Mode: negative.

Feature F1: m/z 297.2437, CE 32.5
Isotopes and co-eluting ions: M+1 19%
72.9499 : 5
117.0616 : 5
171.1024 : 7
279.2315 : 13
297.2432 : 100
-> C18H33O3-; most likely C18H34O3 as [M-H]-. No structure assigned. RT = 2.5 min

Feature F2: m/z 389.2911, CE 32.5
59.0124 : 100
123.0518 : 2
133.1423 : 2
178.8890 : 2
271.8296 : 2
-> Tentative composition C21H41O6-. The spectrum may be mixed. RT = 2.5 min

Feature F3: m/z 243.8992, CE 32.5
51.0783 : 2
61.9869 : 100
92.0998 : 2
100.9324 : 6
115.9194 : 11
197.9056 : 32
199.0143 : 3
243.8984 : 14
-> Likely inorganic or metal-containing ion. This scan alone may not settle the call. RT = 2.5 min

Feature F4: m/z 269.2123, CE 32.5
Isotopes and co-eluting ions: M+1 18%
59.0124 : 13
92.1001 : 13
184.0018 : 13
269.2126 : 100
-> Tentative composition C16H29O3-. RT = 2.5 min

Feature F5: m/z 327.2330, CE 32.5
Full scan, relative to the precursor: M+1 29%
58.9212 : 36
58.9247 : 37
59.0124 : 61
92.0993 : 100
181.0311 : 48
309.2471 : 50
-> Tentative composition C22H31O2-. Some main peaks are unassigned, so the spectrum may be mixed. RT = 2.6 min

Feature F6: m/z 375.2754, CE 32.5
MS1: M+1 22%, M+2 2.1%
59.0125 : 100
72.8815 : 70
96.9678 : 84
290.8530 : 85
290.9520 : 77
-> Tentative composition C20H39O6-. Some main peaks are unassigned, so the spectrum may be mixed. RT = 2.6 min

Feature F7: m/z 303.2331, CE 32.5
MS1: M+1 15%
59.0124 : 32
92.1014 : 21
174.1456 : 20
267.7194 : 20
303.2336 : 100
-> Tentative composition C20H31O2-. RT = 2.6 min

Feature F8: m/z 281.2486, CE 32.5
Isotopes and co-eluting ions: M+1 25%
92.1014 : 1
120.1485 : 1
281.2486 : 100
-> Tentative composition C18H33O2-. May be an in-source fragment. RT = 2.6 min

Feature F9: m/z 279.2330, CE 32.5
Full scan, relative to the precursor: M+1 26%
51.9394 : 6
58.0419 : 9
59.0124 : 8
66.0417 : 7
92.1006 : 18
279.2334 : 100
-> Tentative composition C18H31O2-. This scan alone may not settle the call. RT = 2.6 min

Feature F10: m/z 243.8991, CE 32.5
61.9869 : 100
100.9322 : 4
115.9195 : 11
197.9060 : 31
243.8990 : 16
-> Likely inorganic or metal-containing ion. This scan alone may not settle the call. RT = 2.7 min

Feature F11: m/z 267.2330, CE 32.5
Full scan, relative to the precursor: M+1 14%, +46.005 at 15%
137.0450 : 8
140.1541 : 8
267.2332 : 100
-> Tentative composition C17H31O2-. This scan alone may not settle the call. RT = 2.7 min

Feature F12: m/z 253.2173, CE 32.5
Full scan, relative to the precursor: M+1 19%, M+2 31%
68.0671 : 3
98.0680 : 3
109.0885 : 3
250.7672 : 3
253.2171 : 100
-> Tentative composition C16H29O2-. RT = 2.7 min

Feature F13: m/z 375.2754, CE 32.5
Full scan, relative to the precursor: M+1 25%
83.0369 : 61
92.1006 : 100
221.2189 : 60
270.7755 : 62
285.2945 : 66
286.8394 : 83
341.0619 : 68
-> Tentative composition C20H39O6-. Some main peaks are unassigned, so the spectrum may be mixed. RT = 2.7 min

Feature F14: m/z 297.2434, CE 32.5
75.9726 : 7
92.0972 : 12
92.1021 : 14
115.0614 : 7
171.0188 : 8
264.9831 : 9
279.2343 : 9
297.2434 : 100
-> C18H33O3-; most likely C18H34O3 as [M-H]-. No structure assigned. The spectrum may be mixed. RT = 2.7 min

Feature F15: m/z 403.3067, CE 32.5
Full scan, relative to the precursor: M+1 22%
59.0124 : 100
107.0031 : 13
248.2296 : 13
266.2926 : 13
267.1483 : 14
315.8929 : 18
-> Tentative composition C22H43O6-. RT = 2.8 min

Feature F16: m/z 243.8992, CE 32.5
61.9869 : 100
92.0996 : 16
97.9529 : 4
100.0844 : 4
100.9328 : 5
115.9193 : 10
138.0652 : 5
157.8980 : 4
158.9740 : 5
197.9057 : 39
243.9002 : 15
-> Likely inorganic or metal-containing ion. This scan alone may not settle the call. RT = 2.8 min

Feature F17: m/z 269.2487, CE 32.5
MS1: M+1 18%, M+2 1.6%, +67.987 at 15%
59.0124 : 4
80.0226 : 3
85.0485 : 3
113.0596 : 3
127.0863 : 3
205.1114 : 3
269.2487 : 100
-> Tentative composition C17H33O2-. RT = 2.8 min

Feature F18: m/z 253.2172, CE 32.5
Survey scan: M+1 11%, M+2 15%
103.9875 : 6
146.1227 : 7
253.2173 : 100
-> Tentative composition C16H29O2-. This scan alone may not settle the call. RT = 2.8 min

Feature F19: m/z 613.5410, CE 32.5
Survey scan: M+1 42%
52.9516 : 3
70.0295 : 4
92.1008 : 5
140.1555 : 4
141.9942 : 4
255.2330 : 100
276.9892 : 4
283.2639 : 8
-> Tentative composition C37H73O6-. RT = 2.8 min.
Assigned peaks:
  m/z 283.2639 C18H35O2-
  m/z 255.2330 C16H31O2-

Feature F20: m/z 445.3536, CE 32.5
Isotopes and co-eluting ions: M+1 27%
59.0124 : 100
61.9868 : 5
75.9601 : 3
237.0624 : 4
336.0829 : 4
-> Tentative composition C25H49O6-. RT = 2.9 min

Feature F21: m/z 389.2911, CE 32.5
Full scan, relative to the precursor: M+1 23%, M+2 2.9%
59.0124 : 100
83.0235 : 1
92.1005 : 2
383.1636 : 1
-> Tentative composition C21H41O6-. RT = 2.9 min

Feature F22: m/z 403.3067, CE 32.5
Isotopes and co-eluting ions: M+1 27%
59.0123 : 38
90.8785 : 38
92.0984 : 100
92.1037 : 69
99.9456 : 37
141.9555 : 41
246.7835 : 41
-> Tentative composition C22H43O6-. This scan alone may not settle the call. Some main peaks are unassigned, so the spectrum may be mixed. RT = 2.9 min

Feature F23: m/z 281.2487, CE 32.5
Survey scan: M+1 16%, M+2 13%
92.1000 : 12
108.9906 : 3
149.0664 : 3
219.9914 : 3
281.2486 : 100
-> The ion is C18H33O2-. May be an in-source fragment. RT = 2.9 min

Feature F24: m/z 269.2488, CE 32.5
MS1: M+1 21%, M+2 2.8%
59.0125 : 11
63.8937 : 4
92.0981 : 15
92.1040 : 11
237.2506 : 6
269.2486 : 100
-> Tentative composition C17H33O2-. RT = 3.0 min

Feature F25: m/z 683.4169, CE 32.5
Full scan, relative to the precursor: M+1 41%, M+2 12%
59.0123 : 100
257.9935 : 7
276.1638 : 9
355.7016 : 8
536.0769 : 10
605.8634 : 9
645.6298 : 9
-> Tentative composition C40H59O9-. This scan alone may not settle the call. Some main peaks are unassigned, so the spectrum may be mixed. RT = 3.0 min

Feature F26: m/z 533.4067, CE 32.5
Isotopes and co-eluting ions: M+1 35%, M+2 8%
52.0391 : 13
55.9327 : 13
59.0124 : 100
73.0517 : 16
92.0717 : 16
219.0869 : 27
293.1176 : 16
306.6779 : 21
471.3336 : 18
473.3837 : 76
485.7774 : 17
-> Precursor loses C2H4O2 to 473.3837. Formula: undetermined. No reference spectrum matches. RT = 3.0 min

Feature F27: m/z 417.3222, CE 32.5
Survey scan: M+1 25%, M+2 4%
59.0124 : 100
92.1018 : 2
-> The ion is C23H45O6-. This scan alone may not settle the call. RT = 3.0 min

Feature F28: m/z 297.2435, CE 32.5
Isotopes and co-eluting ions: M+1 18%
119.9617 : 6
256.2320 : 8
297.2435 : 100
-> Tentative composition C18H33O3-. This scan alone may not settle the call. RT = 3.0 min

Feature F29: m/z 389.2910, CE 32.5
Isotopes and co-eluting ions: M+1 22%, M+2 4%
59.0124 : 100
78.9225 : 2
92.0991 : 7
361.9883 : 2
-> Tentative composition C21H41O6-. RT = 3.0 min

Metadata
Organism or sample type: Homo sapiens
Instrument: Thermo Q Exactive Orbitrap
Run details: extract: methanol; method: negative ion mode, C18 reversed phase; strain: A375; material: melanoma cells; chromatography: Reversed phase; Phenomenex Kinetex C18 (30 x 2.1mm,1.7 um)
Study: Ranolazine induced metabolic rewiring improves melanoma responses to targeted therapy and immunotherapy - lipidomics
